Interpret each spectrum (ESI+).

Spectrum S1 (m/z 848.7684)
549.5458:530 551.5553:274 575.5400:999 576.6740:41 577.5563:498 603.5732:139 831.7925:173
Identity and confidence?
The ion is C53H102NO6+. Likely class: Glycerolipids. This scan alone may not settle the call. RT 72.7 min.
Peaks:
- m/z 603.5732 C40H75O3+
- m/z 577.5563 C38H73O3+
- m/z 575.5400 C38H71O3+

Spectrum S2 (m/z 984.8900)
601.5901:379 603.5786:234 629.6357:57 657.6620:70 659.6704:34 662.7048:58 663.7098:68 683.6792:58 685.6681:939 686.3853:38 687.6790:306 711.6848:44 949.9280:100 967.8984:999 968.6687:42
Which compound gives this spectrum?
Ion formula probably C63H118NO6+. Likely class: Glycerolipids. This scan alone may not settle the call. RT 72.3 min.
Peaks:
- m/z 967.8984 C63H117NO5+•
- m/z 711.6848 C45H91O5+
- m/z 685.6681 C43H89O5+
- m/z 601.5901 C41H77O2+

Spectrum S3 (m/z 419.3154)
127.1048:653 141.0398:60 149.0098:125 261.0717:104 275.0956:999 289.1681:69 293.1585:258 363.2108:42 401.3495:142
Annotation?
Ion formula probably C26H43O4+. This scan alone may not settle the call. Some main peaks are unassigned, so the spectrum may be mixed. RT 72.6 min.

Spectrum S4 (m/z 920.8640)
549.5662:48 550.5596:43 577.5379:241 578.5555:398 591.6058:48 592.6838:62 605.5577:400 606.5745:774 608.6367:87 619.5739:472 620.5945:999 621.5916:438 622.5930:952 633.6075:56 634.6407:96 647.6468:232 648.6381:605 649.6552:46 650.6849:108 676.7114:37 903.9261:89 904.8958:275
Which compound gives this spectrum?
The ion is C58H114NO6+. RT 72.8 min.

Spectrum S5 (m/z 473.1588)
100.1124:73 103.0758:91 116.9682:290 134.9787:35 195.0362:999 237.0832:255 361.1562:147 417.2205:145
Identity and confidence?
By mass alone: 103.0758 C5H11O2+, 100.1124 C6H14N+. RT 73.2 min.

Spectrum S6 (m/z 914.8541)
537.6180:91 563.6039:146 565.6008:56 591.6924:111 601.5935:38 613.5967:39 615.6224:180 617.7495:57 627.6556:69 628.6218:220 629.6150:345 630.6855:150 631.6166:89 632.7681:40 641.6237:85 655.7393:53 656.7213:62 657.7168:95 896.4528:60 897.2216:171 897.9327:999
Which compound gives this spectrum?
Ion formula probably C59H112NO5+. This scan alone may not settle the call. RT 72.4 min.

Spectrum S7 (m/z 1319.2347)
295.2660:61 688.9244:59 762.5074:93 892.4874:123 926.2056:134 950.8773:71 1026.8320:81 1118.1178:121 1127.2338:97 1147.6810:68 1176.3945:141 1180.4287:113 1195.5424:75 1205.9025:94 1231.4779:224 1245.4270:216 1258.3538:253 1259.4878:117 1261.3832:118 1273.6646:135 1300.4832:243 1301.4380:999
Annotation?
Ion formula probably C90H160NO4+. Another ion of the same compound would help confirm this. Some main peaks are unassigned, so the spectrum may be mixed. RT 73.0 min.

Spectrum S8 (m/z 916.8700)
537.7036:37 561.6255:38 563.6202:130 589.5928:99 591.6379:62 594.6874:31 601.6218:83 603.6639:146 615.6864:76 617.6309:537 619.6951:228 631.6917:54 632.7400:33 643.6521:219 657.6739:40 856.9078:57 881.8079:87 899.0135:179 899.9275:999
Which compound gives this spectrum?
Ion formula probably C59H114NO5+. This scan alone may not settle the call. RT 72.8 min.

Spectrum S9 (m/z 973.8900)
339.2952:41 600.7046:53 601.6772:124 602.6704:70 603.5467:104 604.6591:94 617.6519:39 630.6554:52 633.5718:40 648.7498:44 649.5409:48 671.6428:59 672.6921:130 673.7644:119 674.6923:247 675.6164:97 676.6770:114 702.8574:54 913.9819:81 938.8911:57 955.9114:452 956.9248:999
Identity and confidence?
Ion formula probably C61H117N2O6+. Another ion of the same compound would help confirm this. RT 72.3 min.

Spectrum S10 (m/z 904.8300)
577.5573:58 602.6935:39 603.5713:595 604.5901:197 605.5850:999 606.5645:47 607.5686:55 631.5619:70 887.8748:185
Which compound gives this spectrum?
Ion formula probably C57H110NO6+. RT 73.3 min.
Peaks:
- m/z 607.5686 C39H75O4+
- m/z 605.5850 C40H77O3+
- m/z 603.5713 C40H75O3+
- m/z 577.5573 C38H73O3+

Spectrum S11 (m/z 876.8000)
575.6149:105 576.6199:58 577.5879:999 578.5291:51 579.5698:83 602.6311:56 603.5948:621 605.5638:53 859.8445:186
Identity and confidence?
The ion is C55H106NO6+. This scan alone may not settle the call. RT 73.0 min.

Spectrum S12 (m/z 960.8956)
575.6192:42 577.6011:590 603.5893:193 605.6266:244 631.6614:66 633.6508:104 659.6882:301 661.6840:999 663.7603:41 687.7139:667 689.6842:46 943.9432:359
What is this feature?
Ion C61H118NO6+, likely [M+NH4]+ of C61H114O6; structure open. RT 73.0 min.

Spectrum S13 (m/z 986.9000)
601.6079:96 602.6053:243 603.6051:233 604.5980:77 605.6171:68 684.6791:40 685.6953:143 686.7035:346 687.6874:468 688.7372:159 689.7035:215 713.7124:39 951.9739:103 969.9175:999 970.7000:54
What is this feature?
The ion is C63H118NO6+. The selected precursor is its M+2 isotope peak. RT 72.4 min.

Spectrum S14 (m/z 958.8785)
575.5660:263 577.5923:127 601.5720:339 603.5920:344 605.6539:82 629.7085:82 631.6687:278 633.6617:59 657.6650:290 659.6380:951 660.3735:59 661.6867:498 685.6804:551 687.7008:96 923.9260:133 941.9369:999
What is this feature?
Ion formula probably C61H116NO6+. RT 72.5 min.

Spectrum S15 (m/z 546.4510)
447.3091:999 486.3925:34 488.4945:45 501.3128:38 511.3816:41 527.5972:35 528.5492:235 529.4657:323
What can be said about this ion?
Ion formula probably C34H60NO4+. This scan alone may not settle the call. Some main peaks are unassigned, so the spectrum may be mixed. RT 73.0 min.

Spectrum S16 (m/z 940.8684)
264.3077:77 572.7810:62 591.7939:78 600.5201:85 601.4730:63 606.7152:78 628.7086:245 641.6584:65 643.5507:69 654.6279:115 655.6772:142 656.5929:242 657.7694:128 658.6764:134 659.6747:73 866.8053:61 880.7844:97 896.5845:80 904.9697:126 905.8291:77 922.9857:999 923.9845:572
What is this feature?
Ion formula probably C61H114NO5+. Another ion of the same compound would help confirm this. RT 72.5 min.

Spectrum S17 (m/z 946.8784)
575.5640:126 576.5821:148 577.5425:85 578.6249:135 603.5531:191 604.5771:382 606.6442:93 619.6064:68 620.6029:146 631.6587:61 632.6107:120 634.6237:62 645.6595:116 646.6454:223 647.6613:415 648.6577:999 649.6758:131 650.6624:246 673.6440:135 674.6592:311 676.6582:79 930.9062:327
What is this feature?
Ion formula probably C60H116NO6+. RT 72.7 min.

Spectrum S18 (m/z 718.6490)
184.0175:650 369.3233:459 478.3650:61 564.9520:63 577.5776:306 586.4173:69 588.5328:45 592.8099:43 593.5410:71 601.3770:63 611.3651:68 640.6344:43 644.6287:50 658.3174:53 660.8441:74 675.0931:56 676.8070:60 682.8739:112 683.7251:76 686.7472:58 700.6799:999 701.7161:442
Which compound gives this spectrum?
Ion formula probably C49H84NO2+. This scan alone may not settle the call. RT 72.5 min.

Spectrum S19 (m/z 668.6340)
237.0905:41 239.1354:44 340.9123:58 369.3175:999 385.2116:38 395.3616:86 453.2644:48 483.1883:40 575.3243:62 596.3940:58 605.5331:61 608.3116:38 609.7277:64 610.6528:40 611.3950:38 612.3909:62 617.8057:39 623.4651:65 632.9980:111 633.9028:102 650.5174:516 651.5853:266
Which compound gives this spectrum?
Ion formula probably C45H82NO2+. RT 73.1 min.
Peaks:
- m/z 369.3175 C26H41O+
Possible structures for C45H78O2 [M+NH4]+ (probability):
- CCCCCC=CCC=CCCCCCCCC(=O)OC1CCC2(C)C(CCC3C2CCC2(C)C(C(C)CCCC(C)C)CCC32)C1, p=0.08
- CCCCCCCCCC=CCCCCCC(=O)OC1CCC2(C)C(=CCC3C2CCC2(C)C(C(C)CCC(C)C(C)C)CCC32)C1, p=0.04
- none of these, p=0.88

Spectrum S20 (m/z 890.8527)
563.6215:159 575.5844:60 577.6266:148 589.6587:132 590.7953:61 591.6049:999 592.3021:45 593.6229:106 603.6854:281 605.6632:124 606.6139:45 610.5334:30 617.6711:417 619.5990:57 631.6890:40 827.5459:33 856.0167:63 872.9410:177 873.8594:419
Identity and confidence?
Ion formula probably C57H112NO5+. RT 72.7 min.

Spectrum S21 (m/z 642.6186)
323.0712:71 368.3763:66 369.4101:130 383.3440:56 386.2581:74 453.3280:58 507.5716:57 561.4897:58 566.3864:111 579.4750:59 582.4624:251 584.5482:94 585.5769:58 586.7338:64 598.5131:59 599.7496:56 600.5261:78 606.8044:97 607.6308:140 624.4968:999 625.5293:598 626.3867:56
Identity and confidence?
Ion formula probably C43H80NO2+. RT 73.1 min.

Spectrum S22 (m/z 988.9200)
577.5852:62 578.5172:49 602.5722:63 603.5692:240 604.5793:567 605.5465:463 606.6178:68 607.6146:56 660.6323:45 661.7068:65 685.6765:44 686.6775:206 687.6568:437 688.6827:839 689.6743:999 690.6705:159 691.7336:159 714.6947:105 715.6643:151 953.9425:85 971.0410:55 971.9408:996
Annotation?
Ion formula probably C63H120NO6+. The selected precursor is its M+2 isotope peak. RT 73.0 min.

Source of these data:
Organism or sample type: Mus musculus
Mass spectrometer: LTQ Orbitrap Velos
Study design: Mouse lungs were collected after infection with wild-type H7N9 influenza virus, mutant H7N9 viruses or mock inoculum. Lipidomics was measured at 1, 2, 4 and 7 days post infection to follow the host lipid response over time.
Run details: time: 2 days; material: lung; method: lipidomics LC-MS/MS positive mode, LTQ Orbitrap Velos
Project: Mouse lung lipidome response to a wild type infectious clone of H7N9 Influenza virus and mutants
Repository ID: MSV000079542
